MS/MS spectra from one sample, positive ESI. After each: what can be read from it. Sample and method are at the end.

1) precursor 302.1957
{101.0602(19) [C5H9O2+];109.0652(18) [C7H9O+];113.0600(37) [C6H9O2+];123.0804(23) [C8H11O+];139.0755(58) [C8H11O2+];161.0964(40) [C11H13O+];203.1068(19) [C13H15O2+];207.1020(34) [C12H15O3+];209.1160(29);221.1174(46) [C13H17O3+];239.1278(58) [C13H19O4+];249.1128(35);267.1228(100);285.1342(37)}
Which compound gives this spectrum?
Ion formula C15H28NO5+; adduct and structure open. This scan alone may not settle the call. Estimated probability 0.92. It comes off at 299 s.

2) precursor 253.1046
{109.0647(7) [C7H9O+];119.0857(8) [C9H11+];135.0804(8) [C9H11O+];147.0802(9) [C10H11O+];151.0755(7) [C9H11O2+];175.1119(7);179.1067(7) [C11H15O2+];189.0913(7);189.1276(8);193.0845(22) [C9H14NaO3+];207.1010(9);235.0961(7);235.1322(15);253.1048(100) [C11H18NaO5+ precursor]}
Which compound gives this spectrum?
Ion C11H18NaO5+, likely [M+Na]+ of C11H18O5; structure open. Estimated probability 0.82. It comes off at 300 s.

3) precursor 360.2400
{93.0702(6) [C7H9+];102.0551(52) [C4H8NO2+];105.0700(7) [C8H9+];107.0858(8) [C8H11+];120.0658(20) [C4H10NO3+];133.1011(10) [C10H13+];161.0962(7) [C11H13O+];205.1344(13);206.1372(17);241.1411(8);299.1826(21);328.1287(7);342.2319(12);360.2395(100) [C18H34NO6+ precursor]}
Identity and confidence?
Ion C18H34NO6+, likely [M+H]+ of C18H33NO6; structure open. This scan alone may not settle the call. Estimated probability 0.79. It comes off at 303 s.

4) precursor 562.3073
{87.0442(6) [C4H7O2+];89.0598(7) [C4H9O2+];103.0391(57) [C4H7O3+];103.0754(6) [C5H11O2+];117.0547(100) [C5H9O3+];133.0860(6) [C6H13O3+];147.0653(6) [C6H11O4+];161.0810(12) [C7H13O4+]}
What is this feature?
Tentatively COC(=O)COCCOCCOCCOCCOCCOCCOCCOCCOCCOCC(=O)O (C23H44O14, [M+NH4]+). Estimated probability 0.63. It comes off at 303 s.
Chance of each structure for C23H44O14 [M+NH4]+: COC(=O)COCCOCCOCCOCCOCCOCCOCCOCCOCCOCC(=O)O 0.63; other 0.37

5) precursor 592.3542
{87.0441(6) [C4H7O2+];89.0598(41) [C4H9O2+ (piece *CCOCCO)];117.0547(100) [C5H9O3+];133.0860(28) [C6H13O3+ (piece *CCOCCOCCO)];161.0809(11) [C7H13O4+];177.1124(8) [C8H17O4+ (piece *CCOCCOCCOCCO)]}
Which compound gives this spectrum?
[M+NH4]+ of C25H50O14, probably COC(=O)COCCOCCOCCOCCOCCOCCOCCOCCOCCOCCOCCO. Likely class: Carboxylic acids and derivatives. Estimated probability 0.74. It comes off at 306 s.
Chance of each structure for C25H50O14 [M+NH4]+: COC(=O)COCCOCCOCCOCCOCCOCCOCCOCCOCCOCCOCCO 0.74; other 0.26

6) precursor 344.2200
{88.0759(4) [C4H10NO+];135.0808(2) [C9H11O+];137.0961(2) [C9H13O+];162.1281(4) [C11H16N+];176.1434(3) [C12H18N+];177.1513(14) [C12H19N+•];202.1591(14) [C14H20N+];214.1586(2) [C15H20N+];229.1824(2);256.2053(2) [C18H26N+];282.2216(3) [C20H28N+];300.2318(36) [C20H30NO+];335.2087(3);344.2225(100) [C21H30NO3+ precursor]}
What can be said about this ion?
Ion C21H30NO3+, likely [M+H]+ of C21H29NO3; structure open. Estimated probability 0.71. It comes off at 307 s.
Chance of each structure for C21H29NO3 [M+H]+: CCc1cc(CCC2(C3CCCC3)CC(=O)CC(=O)O2)cc(CC)n1 0.30; other 0.70

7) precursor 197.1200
{93.0699(12) [C7H9+];95.0856(8) [C7H11+];107.0856(35) [C8H11+];109.0649(8) [C7H9O+];109.1013(10) [C8H13+];123.0805(10) [C8H11O+];133.1012(35) [C10H13+];135.1169(48) [C10H15+];137.0600(9) [C8H9O2+];137.0961(17) [C9H13O+];151.1118(10) [C10H15O+];161.0962(28) [C11H13O+];179.1067(100) [C11H15O2+];197.1171(84) [C11H17O3+ precursor]}
Identity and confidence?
Ion C11H17O3+, likely [M+H]+ of C11H16O3; structure open. Estimated probability 0.85. It comes off at 307 s.
Chance of each structure for C11H16O3 [M+H]+: Loliolide, CC1(C)CC(O)CC2(C)OC(=O)C=C12 0.29; other 0.71

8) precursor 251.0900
{107.0857(21) [C8H11+];123.0806(17) [C8H11O+];145.1013(27);151.0752(19) [C9H11O2+];163.1122(19);187.1114(23);191.0688(27) [C9H12NaO3+];191.1066(33);193.0860(27) [C11H13O3+];205.1221(36);209.1171(20);215.1071(20);233.1167(45);251.0893(100) [C11H16NaO5+ precursor]}
What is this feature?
Ion C11H16NaO5+, likely [M+Na]+ of C11H16O5; structure open. Estimated probability 0.81. It comes off at 308 s.

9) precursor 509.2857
{88.0395(3);95.0854(6) [C7H11+];96.0807(4);105.0699(3);114.0914(9) [C6H12NO+];133.1011(7) [C10H13+];178.1229(8) [C11H16NO+];196.1329(3);326.2481(4);429.2736(4);447.2864(25) [C25H39N2O5+];465.2961(100) [C25H41N2O6+];509.2856(30) [C26H41N2O8+ precursor]}
Best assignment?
Ion formula probably C26H41N2O8+. Estimated probability 0.65. It comes off at 308 s.

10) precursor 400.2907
{87.0442(16) [C4H7O2+];89.0598(100) [C4H9O2+];101.0599(17) [C5H9O2+];103.0391(18) [C4H7O3+];103.0754(83) [C5H11O2+];115.0756(11) [C6H11O2+];117.0547(11) [C5H9O3+];117.0910(16) [C6H13O2+];133.0861(47) [C6H13O3+];147.1018(39) [C7H15O3+];161.1172(23) [C8H17O3+];191.1283(10) [C9H19O4+];205.1437(14) [C10H21O4+];383.2647(27) [C18H39O8+]}
Best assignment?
Ion C18H42NO8+, likely [M+NH4]+ of C18H38O8; structure open. Estimated probability 0.84. It comes off at 310 s.

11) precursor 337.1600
{187.1111(3) [C13H15O+];193.0840(20) [C9H14NaO3+];217.1224(4) [C14H17O2+];231.1371(5) [C15H19O2+];249.1464(21) [C13H22NaO3+];273.1128(4);273.1453(5) [C15H22NaO3+];277.1411(18) [C14H22NaO4+];291.1232(3);291.1582(4) [C15H24NaO4+];301.1433(4);319.1168(5);319.1528(10) [C16H24NaO5+];337.1624(100) [C16H26NaO6+ precursor]}
Best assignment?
Ion formula probably C16H26NaO6+. Estimated probability 0.74. It comes off at 313 s.

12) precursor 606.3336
{87.0442(7) [C4H7O2+];89.0598(7) [C4H9O2+];103.0390(56) [C4H7O3+];103.0754(5) [C5H11O2+];117.0547(100) [C5H9O3+ (piece *CCOCC(=O)OC)];133.0860(7) [C6H13O3+];147.0652(6) [C6H11O4+];161.0812(11) [C7H13O4+ (piece *CCOCCOCC(=O)OC)];606.3336(4) [C25H52NO15+ precursor]}
Identity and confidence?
[M+NH4]+ of C25H48O15, probably COC(=O)COCCOCCOCCOCCOCCOCCOCCOCCOCCOCCOCC(=O)O. Likely class: Carboxylic acids and derivatives. Estimated probability 0.71. It comes off at 313 s.
Chance of each structure for C25H48O15 [M+NH4]+: COC(=O)COCCOCCOCCOCCOCCOCCOCCOCCOCCOCCOCC(=O)O 0.71; other 0.29

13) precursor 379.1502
{203.0818(12) [C11H11N2O2+];217.0977(10) [C12H13N2O2+];241.0981(8) [C14H13N2O2+];245.0923(61) [C13H13N2O3+];259.1082(10) [C14H15N2O3+];269.0924(8) [C15H13N2O3+];277.1181(56) [C14H17N2O4+];287.1024(20) [C15H15N2O4+];301.1179(46) [C16H17N2O4+];305.1127(35) [C15H17N2O5+];319.1288(100) [C16H19N2O5+];337.1394(38) [C16H21N2O6+];347.1243(80) [C17H19N2O6+];379.1483(88) [C18H23N2O7+ precursor]}
Identity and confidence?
Ion C18H23N2O7+, likely [M+H]+ of C18H22N2O7; structure open. Estimated probability 0.87. It comes off at 314 s.

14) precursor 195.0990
{93.0701(15) [C7H9+];107.0855(23) [C8H11+];109.0650(11) [C7H9O+];121.0653(11) [C8H9O+];121.1014(24) [C9H13+];135.0805(23) [C9H11O+];135.1169(11);136.0475(11);137.0963(15) [C9H13O+];149.0966(37);167.1071(13);172.0571(13);177.0911(20);195.1003(100) [C9H16NaO3+ precursor]}
What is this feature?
Ion formula probably C9H16NaO3+. Estimated probability 0.59. It comes off at 315 s.

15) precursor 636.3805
{87.0441(13) [C4H7O2+];89.0599(50) [C4H9O2+ (piece *CCOCCO)];117.0547(100) [C5H9O3+];133.0862(25) [C6H13O3+ (piece *CCOCCOCCO)];161.0805(12) [C7H13O4+];177.1125(10) [C8H17O4+ (piece *CCOCCOCCOCCO)];243.0871(7) [C11H15O6+]}
Identity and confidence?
[M+NH4]+ of C27H54O15, probably COC(=O)COCCOCCOCCOCCOCCOCCOCCOCCOCCOCCOCCOCCO. Likely class: Carboxylic acids and derivatives. Estimated probability 0.73. It comes off at 315 s.
Chance of each structure for C27H54O15 [M+NH4]+: COC(=O)COCCOCCOCCOCCOCCOCCOCCOCCOCCOCCOCCOCCO 0.73; O=C(O)CCOCCOCCOCCOCCOCCOCCOCCOCCOCCOCCOCCOCCO 0.06; other 0.21

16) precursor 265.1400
{131.0856(1) [C10H11+];145.1012(1) [C11H13+];159.1174(1) [C12H15+];187.1123(1) [C13H15O+];201.1270(1);205.1049(1);205.1230(1) [C13H17O2+];207.0995(6) [C10H16NaO3+];219.0997(10) [C11H16NaO3+];219.1347(1);229.1226(1);247.0949(1);247.1325(2);265.1410(100) [C13H22NaO4+ precursor]}
What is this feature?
Ion C13H22NaO4+, likely [M+Na]+ of C13H22O4; structure open. Estimated probability 0.78. It comes off at 316 s.

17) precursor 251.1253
{95.0492(100) [C6H7O+];97.0650(12) [C6H9O+];123.0805(9) [C8H11O+];131.0856(8) [C10H11+];149.0963(19) [C10H13O+];151.0756(66) [C9H11O2+];163.1105(9);177.0912(30) [C11H13O2+];189.1274(19);205.1214(6);207.1381(16);233.1171(7);233.1536(28);251.1261(40) [C12H20NaO4+ precursor]}
What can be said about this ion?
Ion C12H20NaO4+, likely [M+Na]+ of C12H20O4; structure open. Estimated probability 0.79. It comes off at 320 s.

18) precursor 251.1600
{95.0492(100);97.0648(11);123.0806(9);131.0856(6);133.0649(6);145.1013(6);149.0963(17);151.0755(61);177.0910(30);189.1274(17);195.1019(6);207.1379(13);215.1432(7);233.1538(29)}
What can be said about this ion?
Small ions: 97.0648 C6H9O+. It comes off at 321 s.

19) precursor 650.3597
{87.0443(10) [C4H7O2+];89.0598(9) [C4H9O2+];103.0391(58) [C4H7O3+];103.0752(4);117.0547(100) [C5H9O3+ (piece *CCOCC(=O)OC)];131.0704(3);133.0859(7) [C6H13O3+];147.0652(6) [C6H11O4+];161.0810(11) [C7H13O4+ (piece *CCOCCOCC(=O)OC)]}
Best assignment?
[M+NH4]+ of C27H52O16, probably COC(=O)COCCOCCOCCOCCOCCOCCOCCOCCOCCOCCOCCOCC(=O)O. Likely class: Carboxylic acids and derivatives. Estimated probability 0.71. It comes off at 321 s.
Chance of each structure for C27H52O16 [M+NH4]+: COC(=O)COCCOCCOCCOCCOCCOCCOCCOCCOCCOCCOCCOCC(=O)O 0.71; other 0.29

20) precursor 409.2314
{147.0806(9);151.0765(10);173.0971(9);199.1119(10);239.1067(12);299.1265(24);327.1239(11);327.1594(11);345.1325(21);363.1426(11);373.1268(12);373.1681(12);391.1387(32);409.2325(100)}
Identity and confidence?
Unassigned. It comes off at 322 s.

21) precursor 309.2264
{99.0804(6) [C6H11O+];107.0857(4);115.0753(5) [C6H11O2+];117.0911(100) [C6H13O2+];149.0967(4);151.0756(4) [C9H11O2+];167.1070(9) [C10H15O2+];175.1333(14) [C9H19O3+];177.0913(4);203.1068(5);217.1229(5);263.1284(4);291.1229(5);291.1592(4)}
What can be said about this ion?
Ion formula probably C15H33O6+. This scan alone may not settle the call. Estimated probability 0.69. It comes off at 323 s.
Chance of each structure for C15H32O6 [M+H]+: PPG (5), CC(O)COC(C)COC(C)COC(C)COC(C)CO 0.13; CC(O)COC(C)COCC(C)OCC(C)OCC(C)O 0.04; other 0.83

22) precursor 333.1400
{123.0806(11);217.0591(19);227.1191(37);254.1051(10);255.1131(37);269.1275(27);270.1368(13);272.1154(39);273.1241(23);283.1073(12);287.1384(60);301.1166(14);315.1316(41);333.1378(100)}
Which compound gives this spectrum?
Small ions: 123.0806 C8H11O+. It comes off at 324 s.

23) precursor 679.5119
{100.1121(24) [C6H14N+];128.0706(3) [C6H10NO2+];139.0866(4) [C7H11N2O+];182.1540(9) [C11H20NO+];209.1650(26) [C12H21N2O+];210.1490(27) [C12H20NO2+];226.1916(5) [C12H24N3O+];228.1597(3) [C12H22NO3+];326.2802(6) [C18H36N3O2+];336.2282(6) [C18H30N3O3+];435.3334(4) [C24H43N4O3+];452.3598(5) [C24H46N5O3+];661.5018(16) [C36H65N6O5+];679.5123(100) [C36H67N6O6+ precursor]}
Which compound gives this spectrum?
Tentatively O=C1CCCCC(=O)NCCCCCCNC(=O)CCCCC(=O)NCCCCCCNC(=O)CCCCC(=O)NCCCCCCN1 or a related isomer (C36H66N6O6, [M+H]+). Likely class: Lactams. Estimated probability 0.51. It comes off at 324 s.
Chance of each structure for C36H66N6O6 [M+H]+: O=C1CCCCC(=O)NCCCCCCNC(=O)CCCCC(=O)NCCCCCCNC(=O)CCCCC(=O)NCCCCCCN1 0.35; other 0.65

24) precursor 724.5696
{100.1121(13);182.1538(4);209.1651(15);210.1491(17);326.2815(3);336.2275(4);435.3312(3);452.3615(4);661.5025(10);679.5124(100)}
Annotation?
Neutral losses: C2H7N to 679.5124. Small ions: 100.1121 C6H14N+. It comes off at 325 s.

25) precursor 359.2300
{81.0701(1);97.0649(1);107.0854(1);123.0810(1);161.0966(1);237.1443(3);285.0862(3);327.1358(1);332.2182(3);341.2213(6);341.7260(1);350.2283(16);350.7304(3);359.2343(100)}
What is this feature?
Neutral losses: HCN to 332.2182. Small ions: 123.0810 C8H11O+, 107.0854 C8H11+, 97.0649 C6H9O+, 81.0701 C6H9+. It comes off at 325 s.

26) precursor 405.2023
{120.0811(4);210.1123(6) [C11H16NO3+];231.0751(3);241.1343(7) [C15H17N2O+];299.1383(11) [C17H19N2O3+];313.1539(6) [C18H21N2O3+];314.1628(6);329.1858(29) [C19H25N2O3+];355.1653(4);373.1764(100) [C20H25N2O5+];387.1448(3);387.1900(4) [C21H27N2O5+]}
Which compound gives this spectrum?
Ion C21H29N2O6+, likely [M+H]+ of C21H28N2O6; structure open. Estimated probability 0.80. It comes off at 325 s.

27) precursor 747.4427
{93.0701(12) [C7H9+];95.0493(9) [C6H7O+];105.0700(12) [C8H9+];107.0855(32) [C8H11+];109.1011(10) [C8H13+];110.0965(71) [C7H12N+];112.0761(10) [C6H10NO+];135.0805(100) [C9H11O+];172.0969(23) [C8H14NO3+];657.3947(9) [C33H57N2O11+];675.4033(52) [C40H55N2O7+];693.4106(92) [C40H57N2O8+];711.4206(97) [C40H59N2O9+];729.4285(98)}
What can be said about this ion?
Ion C40H63N2O11+, likely [M+H]+ of C40H62N2O11; structure open. Estimated probability 0.76. It comes off at 325 s.

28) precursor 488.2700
{87.0442(4);89.0597(11) [C4H9O2+];103.0752(4);117.0547(100) [C5H9O3+];133.0860(9) [C6H13O3+];147.1019(3);161.0809(11) [C7H13O4+];265.0974(3);382.1537(3);456.1552(18);488.2663(28) [C20H42NO12+ precursor]}
Identity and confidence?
Tentatively COC(=O)COCCOCCOCCOCCOCCOCCOCCOCC(=O)OC or a related isomer (C20H38O12, [M+NH4]+). Estimated probability 0.52. It comes off at 328 s.
Chance of each structure for C20H38O12 [M+NH4]+: COC(=O)COCCOCCOCCOCCOCCOCCOCCOCC(=O)OC 0.35; O=C(O)CCOCCOCCOCCOCCOCCOCCOCCOCCC(=O)O 0.10; other 0.55

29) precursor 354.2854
{80.0548(8);87.0445(7) [C4H7O2+];89.0598(32) [C4H9O2+];115.0756(8) [C6H11O2+];117.0547(57) [C5H9O3+];117.0911(100) [C6H13O2+];133.0858(19) [C6H13O3+];175.1330(34) [C9H19O3+];193.1438(9) [C9H21O4+];233.1753(10);277.1436(9);309.2266(56) [C15H33O6+];319.1520(5);336.1467(5)}
What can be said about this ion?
Ion formula probably C17H40NO6+. Estimated probability 0.59. It comes off at 328 s.

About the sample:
Organism or sample type: Pseudo-nitzschia hasleana
Mass spectrometer: Q-Exactive
Study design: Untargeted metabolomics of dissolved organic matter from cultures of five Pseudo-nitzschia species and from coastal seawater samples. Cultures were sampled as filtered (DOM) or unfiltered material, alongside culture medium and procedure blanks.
Material: culture dissolved organic matter
Extract: filtered (DOM)
Study: Pseudonitzschia Metabolomes
